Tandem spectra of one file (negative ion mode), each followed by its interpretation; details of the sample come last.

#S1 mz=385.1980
* 61.988:100
* 59.014:5 C2H3O2-
Annotation: Best ion formula, uncertain: C18H29N2O7-. Estimated probability 0.53. CE 27.5.

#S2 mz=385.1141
* 205.051:100 C11H9O4-
* 190.027:70 C10H6O4-•
* 175.004:30
* 223.061:23 C11H11O5-
* 59.014:11 C2H3O2-
* 206.054:9
* 149.024:8 C8H5O3-
* 164.048:8
* 71.014:7 C3H3O2-
* 385.113:6 C17H21O10- precursor
* 191.031:5
* 247.061:5 C13H11O5-
* 119.014:5
* 89.024:5 C3H5O3-
* 147.009:4
Annotation: C17H21O10-; most likely C17H22O10 as [M-H]-. No structure assigned. Class: Cinnamic acids and derivatives. Estimated probability 1.00. CE 27.5.
Candidates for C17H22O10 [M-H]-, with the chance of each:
- Sinapoylhexoside, COc1cc(C=CC(=O)OC2OC(CO)C(O)C(O)C2O)cc(OC)c1O (0.08)
- COc1cc(C=CC(=O)OC2C(CO)OC(O)C(O)C2O)cc(OC)c1O (0.03)
- COc1cc(C=CC(=O)OC2C(O)OC(CO)C(O)C2O)cc(OC)c1O (in silico) (0.03)
- something else (0.86)

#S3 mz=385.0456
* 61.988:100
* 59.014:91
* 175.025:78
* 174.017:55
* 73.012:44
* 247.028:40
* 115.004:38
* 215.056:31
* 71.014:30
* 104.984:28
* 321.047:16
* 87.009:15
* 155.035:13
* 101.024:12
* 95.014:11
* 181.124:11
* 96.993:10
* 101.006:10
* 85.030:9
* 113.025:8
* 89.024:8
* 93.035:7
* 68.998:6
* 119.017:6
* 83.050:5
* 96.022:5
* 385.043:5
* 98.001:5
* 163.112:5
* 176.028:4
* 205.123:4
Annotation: Fragments with one fitting formula: 155.035 C7H7O4-, 115.004 C4H3O4-, 113.025 C5H5O3-, 101.024 C4H5O3-, 95.014 C5H3O2-, 93.035 C6H5O-, 89.024 C3H5O3-, 87.009 C3H3O3-, 85.030 C4H5O2-, 83.050 C5H7O-, 71.014 C3H3O2-, 59.014 C2H3O2-. CE 27.5.

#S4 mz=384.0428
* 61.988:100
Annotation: Candidate ion formulas, none certain: C12H18NO9S2- (91% of fragment height); C11H14NO14- (75% of fragment height). CE 27.5.

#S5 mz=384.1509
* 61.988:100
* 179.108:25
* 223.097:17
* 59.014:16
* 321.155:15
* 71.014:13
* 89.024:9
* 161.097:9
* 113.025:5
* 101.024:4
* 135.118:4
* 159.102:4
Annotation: Candidate ion formulas, none certain: C14H26NO11- (88% of fragment height). If C14H26NO11-: peaks explained: 223.097 C12H15O4-, 179.108 C11H15O2-, 161.097 C11H13O-, 159.102 C8H15O3-, 135.118 C10H15-, 113.025 C5H5O3-, 101.024 C4H5O3-, 89.024 C3H5O3-, 71.014 C3H3O2-, 59.014 C2H3O2-. CE 27.5.

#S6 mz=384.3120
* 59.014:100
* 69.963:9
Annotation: Fragments with one fitting formula: 59.014 C2H3O2-. Candidate ion formulas, none certain: C22H42NO4- (48% of fragment height). Top candidate: [M-H]- of C22H43NO4. CE 27.5.

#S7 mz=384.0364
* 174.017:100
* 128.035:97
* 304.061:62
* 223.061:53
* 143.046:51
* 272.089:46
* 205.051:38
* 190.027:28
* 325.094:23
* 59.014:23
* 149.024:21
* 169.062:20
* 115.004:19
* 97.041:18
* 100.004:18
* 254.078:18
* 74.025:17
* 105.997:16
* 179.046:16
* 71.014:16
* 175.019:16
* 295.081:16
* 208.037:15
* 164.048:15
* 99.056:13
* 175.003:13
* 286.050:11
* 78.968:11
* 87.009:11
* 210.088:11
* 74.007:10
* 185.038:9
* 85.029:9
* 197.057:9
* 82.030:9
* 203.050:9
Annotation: Fragments with one fitting formula: 169.062 C7H9N2O3-, 149.024 C8H5O3-, 143.046 C5H7N2O3-, 128.035 C5H6NO3-, 115.004 C4H3O4-, 100.004 C3H2NO3-, 99.056 C4H7N2O-, 97.041 C4H5N2O-, 87.009 C3H3O3-, 85.029 C4H5O2-, 82.030 C4H4NO-, 74.025 C2H4NO2-, 71.014 C3H3O2-, 59.014 C2H3O2-. Possible markers: 74.025 (glycinate). CE 27.5.

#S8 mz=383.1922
* 59.014:100 C2H3O2-
* 101.025:6 C4H5O3-
* 71.014:6 C3H3O2-
* 61.988:4
Annotation: C16H31O10-; most likely C14H28O8 as [M+CH3COO]-. No structure assigned. Class: Fatty Acyls. Estimated probability 0.85. CE 27.5.

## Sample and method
Organism listed for the study: Allium macrostemon
Acquired on: Q Exactive
Project: Reference metabolome of Allium macrostemon, several tissues, redundant spectra removed
